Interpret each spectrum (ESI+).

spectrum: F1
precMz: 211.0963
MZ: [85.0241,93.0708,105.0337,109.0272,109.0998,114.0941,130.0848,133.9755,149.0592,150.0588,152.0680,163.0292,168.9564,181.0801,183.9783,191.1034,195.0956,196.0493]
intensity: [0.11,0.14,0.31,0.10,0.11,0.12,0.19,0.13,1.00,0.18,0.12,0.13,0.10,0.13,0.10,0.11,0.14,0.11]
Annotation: Ion formula probably C11H15O4+. Much of the strong signal is not assigned to this ion. RT = 129 s

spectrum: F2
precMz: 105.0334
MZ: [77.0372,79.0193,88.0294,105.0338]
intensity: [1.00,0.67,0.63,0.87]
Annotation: Likely formula C7H4O ([M+H]+, ion C7H5O+). RT = 135 s.
Fragment ions: 77.0372 = C6H5+ (loss of CO); 79.0193 = C5H3O+ (loss of C2H2); 105.0338 = precursor

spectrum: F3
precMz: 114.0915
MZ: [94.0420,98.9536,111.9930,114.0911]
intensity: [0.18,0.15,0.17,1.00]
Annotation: The ion is C6H12NO+. RT = 137 s

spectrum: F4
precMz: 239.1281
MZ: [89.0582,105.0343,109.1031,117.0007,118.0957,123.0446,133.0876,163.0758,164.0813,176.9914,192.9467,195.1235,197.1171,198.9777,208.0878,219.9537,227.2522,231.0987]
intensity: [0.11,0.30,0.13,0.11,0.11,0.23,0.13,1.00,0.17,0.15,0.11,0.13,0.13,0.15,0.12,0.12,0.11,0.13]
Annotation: Likely formula C13H18O4 ([M+H]+, ion C13H19O4+). RT = 128 s

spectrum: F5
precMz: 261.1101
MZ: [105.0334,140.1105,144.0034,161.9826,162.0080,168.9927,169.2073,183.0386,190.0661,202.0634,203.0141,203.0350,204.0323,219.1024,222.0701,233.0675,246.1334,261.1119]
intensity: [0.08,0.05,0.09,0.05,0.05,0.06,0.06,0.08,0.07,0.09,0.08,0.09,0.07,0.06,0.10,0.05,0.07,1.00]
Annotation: Ion formula probably C13H18NaO4+. Another ion of the same compound would help confirm this. RT = 154 s

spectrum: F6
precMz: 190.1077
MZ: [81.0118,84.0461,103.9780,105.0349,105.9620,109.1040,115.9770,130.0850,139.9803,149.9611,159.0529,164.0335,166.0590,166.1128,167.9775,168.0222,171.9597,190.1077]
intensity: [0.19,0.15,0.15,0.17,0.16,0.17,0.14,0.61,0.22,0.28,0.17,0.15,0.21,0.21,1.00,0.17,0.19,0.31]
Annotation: Ion formula probably C8H16NO4+. Much of the strong signal is not assigned to this ion. RT = 147 s

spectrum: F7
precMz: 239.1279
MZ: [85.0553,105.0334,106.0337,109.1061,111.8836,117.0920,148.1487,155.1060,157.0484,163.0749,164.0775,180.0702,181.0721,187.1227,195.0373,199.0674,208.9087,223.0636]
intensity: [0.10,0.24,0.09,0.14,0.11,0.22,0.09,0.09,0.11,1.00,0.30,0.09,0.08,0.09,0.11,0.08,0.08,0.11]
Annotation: Likely formula C13H18O4 ([M+H]+, ion C13H19O4+). RT = 135 s.
Fragment ions: 105.0334 = C7H5O+; 117.0920 = C6H13O2+; 155.1060 = C9H15O2+ (loss of C4H4O2); 157.0484 = C7H9O4+ (loss of C6H10); 163.0749 = C10H11O2+ (loss of C3H8O2)
Structure candidates for C13H18O4 [M+H]+, most likely first: 0.38 1-(2-hydroxypropoxy)propan-2-yl benzoate, CC(O)COCC(C)OC(=O)c1ccccc1; 0.09 1-(1-hydroxypropan-2-yloxy)propan-2-yl benzoate, CC(CO)OCC(C)OC(=O)c1ccccc1; 0.53 not listed

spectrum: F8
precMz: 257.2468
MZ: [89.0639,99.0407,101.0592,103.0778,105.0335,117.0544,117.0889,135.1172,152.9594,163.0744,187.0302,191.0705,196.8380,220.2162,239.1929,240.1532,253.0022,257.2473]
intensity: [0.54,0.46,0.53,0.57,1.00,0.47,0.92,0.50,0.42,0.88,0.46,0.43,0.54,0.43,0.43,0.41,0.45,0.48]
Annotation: Ion formula probably C16H33O2+. This scan alone may not settle the call. Much of the strong signal is not assigned to this ion. RT = 119 s

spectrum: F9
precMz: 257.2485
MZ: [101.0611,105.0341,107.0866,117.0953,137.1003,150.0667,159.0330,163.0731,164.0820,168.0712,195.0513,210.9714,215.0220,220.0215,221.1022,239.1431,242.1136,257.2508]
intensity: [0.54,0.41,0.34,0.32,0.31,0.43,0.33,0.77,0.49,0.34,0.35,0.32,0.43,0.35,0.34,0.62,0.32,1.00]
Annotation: Low-mass fragments fit 101.0611 C5H9O2+. No confident formula. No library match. RT = 133 s

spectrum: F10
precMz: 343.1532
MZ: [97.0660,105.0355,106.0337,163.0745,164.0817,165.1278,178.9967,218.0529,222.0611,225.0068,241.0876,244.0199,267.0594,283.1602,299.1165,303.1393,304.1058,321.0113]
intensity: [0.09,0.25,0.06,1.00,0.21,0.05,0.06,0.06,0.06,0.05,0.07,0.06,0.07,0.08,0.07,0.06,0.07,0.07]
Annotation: [M+H]+ of C20H22O5; best candidate, uncertain: Di(propylene glycol) dibenzoate, CC(COCC(C)OC(=O)c1ccccc1)OC(=O)c1ccccc1. RT = 120 s.
Fragment ions: 97.0660 = C6H9O+; 163.0745 = C10H11O2+; 165.1278 = C11H17O+; 241.0876 = C15H13O3+
Structure candidates for C20H22O5 [M+H]+, most likely first: 0.63 Di(propylene glycol) dibenzoate, CC(COCC(C)OC(=O)c1ccccc1)OC(=O)c1ccccc1; 0.08 2-(2-benzoyloxypropoxy)propyl benzoate, CC(COC(=O)c1ccccc1)OCC(C)OC(=O)c1ccccc1; 0.06 3-(3-benzoyloxypropoxy)propyl benzoate, O=C(OCCCOCCCOC(=O)c1ccccc1)c1ccccc1; 0.23 not listed

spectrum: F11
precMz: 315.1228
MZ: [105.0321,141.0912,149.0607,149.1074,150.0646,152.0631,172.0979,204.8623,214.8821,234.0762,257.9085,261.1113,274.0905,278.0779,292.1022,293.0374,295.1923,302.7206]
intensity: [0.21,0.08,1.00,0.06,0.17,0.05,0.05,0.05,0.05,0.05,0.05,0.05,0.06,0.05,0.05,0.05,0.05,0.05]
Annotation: [M+H]+ of C18H18O5; best candidate, uncertain: Diethylene glycol dibenzoate, O=C(OCCOCCOC(=O)c1ccccc1)c1ccccc1. RT = 120 s.
Fragment ions: 105.0321 = C7H5O+; 141.0912 = C8H13O2+; 149.0607 = C9H9O2+; 261.1113 = C15H17O4+ (loss of C3H2O)
Structure candidates for C18H18O5 [M+H]+, most likely first: 0.54 Diethylene glycol dibenzoate, O=C(OCCOCCOC(=O)c1ccccc1)c1ccccc1; 0.46 not listed

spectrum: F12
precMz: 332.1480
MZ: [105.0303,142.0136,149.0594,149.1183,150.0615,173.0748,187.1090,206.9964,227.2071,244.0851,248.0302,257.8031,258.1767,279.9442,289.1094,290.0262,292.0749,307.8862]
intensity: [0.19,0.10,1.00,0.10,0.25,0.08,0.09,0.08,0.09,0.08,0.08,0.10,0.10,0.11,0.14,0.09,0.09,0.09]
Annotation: Ion formula probably C18H22NO5+. This scan alone may not settle the call. RT = 124 s.
Fragment ions: 142.0136 = C5H4NO4+; 149.0594 = C9H9O2+; 289.1094 = C16H17O5+ (loss of C2H5N)

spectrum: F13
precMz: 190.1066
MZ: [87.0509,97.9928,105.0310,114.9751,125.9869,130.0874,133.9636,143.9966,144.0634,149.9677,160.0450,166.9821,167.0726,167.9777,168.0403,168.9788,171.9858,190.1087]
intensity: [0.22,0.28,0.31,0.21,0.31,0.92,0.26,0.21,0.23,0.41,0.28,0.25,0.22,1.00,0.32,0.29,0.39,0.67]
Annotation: The ion is C8H16NO4+. This scan alone may not settle the call. Much of the strong signal is not assigned to this ion. RT = 133 s

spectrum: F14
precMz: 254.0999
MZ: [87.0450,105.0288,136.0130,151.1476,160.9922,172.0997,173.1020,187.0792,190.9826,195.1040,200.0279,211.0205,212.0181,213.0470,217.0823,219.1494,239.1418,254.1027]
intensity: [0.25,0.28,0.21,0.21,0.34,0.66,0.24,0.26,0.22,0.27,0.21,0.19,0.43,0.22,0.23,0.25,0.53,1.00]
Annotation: Ion formula probably C10H17NNaO5+. Another ion of the same compound would help confirm this. Much of the strong signal is not assigned to this ion. RT = 136 s

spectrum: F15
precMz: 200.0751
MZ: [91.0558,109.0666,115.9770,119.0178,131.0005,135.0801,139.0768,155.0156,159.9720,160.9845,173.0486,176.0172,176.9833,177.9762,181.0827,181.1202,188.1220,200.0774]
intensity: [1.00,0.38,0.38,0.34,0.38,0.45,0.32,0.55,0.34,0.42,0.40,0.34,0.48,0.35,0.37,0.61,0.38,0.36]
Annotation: Ion formula probably C9H14NO2S+. This scan alone may not settle the call. Much of the strong signal is not assigned to this ion. RT = 114 s

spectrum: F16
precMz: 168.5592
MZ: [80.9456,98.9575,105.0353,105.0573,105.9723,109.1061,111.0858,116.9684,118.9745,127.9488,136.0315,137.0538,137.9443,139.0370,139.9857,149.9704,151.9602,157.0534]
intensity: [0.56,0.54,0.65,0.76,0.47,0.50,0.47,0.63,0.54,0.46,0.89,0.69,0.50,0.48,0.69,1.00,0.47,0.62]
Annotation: No confident formula. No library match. RT = 142 s

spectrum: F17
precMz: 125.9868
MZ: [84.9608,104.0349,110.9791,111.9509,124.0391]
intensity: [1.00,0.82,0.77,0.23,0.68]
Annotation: Likely inorganic or metal-containing ion. This scan alone may not settle the call. RT = 155 s

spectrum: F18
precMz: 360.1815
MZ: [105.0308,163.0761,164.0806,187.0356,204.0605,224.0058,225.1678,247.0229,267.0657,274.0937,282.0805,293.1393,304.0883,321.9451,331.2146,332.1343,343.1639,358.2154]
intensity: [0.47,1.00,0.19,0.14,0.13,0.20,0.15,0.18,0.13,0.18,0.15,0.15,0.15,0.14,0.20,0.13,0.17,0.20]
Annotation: Ion formula probably C20H26NO5+. Much of the strong signal is not assigned to this ion. RT = 146 s

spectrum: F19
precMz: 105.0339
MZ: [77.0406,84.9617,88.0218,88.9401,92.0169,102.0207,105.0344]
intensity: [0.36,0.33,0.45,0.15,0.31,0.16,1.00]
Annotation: The ion is C7H5O+. This scan alone may not settle the call. RT = 145 s

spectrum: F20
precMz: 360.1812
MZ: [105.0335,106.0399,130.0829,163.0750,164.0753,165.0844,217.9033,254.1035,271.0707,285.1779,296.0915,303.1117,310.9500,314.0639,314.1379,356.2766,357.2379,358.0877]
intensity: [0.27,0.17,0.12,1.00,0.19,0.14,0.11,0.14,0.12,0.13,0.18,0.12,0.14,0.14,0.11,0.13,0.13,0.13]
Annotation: Ion formula probably C20H26NO5+. RT = 144 s

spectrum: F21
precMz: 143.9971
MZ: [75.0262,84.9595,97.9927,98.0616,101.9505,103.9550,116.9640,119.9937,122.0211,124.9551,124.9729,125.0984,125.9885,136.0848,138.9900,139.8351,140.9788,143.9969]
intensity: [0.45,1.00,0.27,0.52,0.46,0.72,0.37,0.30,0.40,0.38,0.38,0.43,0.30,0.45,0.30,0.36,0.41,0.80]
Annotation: Losses from the precursor: C3H6 to 101.9505. No confident formula. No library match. RT = 152 s

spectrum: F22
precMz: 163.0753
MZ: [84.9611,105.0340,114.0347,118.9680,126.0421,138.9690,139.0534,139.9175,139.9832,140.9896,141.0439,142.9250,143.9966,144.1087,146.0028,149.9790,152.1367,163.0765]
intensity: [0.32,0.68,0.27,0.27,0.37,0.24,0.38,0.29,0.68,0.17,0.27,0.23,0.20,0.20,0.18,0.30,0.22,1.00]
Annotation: Ion formula probably C10H11O2+. This scan alone may not settle the call. Much of the strong signal is not assigned to this ion. RT = 120 s

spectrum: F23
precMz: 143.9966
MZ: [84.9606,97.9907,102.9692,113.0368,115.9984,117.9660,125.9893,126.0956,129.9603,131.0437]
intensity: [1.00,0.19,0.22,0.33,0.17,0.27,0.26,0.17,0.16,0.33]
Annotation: Likely inorganic or metal-containing ion. This scan alone may not settle the call. RT = 117 s

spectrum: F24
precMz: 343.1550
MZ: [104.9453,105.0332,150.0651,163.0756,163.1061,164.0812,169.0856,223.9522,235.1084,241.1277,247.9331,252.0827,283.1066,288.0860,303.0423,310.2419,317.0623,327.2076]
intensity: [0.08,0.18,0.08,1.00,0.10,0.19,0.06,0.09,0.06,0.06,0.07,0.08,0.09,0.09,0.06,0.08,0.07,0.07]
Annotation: [M+H]+ of C20H22O5; probably Di(propylene glycol) dibenzoate, CC(COCC(C)OC(=O)c1ccccc1)OC(=O)c1ccccc1 or a near isomer. RT = 123 s.
Fragment ions: 105.0332 = C7H5O+; 163.0756 = C10H11O2+; 169.0856 = C9H13O3+
Structure candidates for C20H22O5 [M+H]+, most likely first: 0.43 Di(propylene glycol) dibenzoate, CC(COCC(C)OC(=O)c1ccccc1)OC(=O)c1ccccc1; 0.05 2-(2-benzoyloxypropoxy)propyl benzoate, CC(COC(=O)c1ccccc1)OCC(C)OC(=O)c1ccccc1; 0.52 not listed

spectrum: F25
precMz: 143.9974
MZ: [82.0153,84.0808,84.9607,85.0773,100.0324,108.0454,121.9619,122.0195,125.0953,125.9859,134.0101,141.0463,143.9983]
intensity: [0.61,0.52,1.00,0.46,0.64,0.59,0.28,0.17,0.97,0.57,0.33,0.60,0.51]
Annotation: Losses from the precursor: H2O to 125.9859. No confident formula. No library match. RT = 132 s

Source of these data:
Organism: Homo sapiens
Instrument: maXis (Bruker Daltonics maXis series)
Preparation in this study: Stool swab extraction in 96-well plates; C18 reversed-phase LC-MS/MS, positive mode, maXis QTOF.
Material: human stool
Project: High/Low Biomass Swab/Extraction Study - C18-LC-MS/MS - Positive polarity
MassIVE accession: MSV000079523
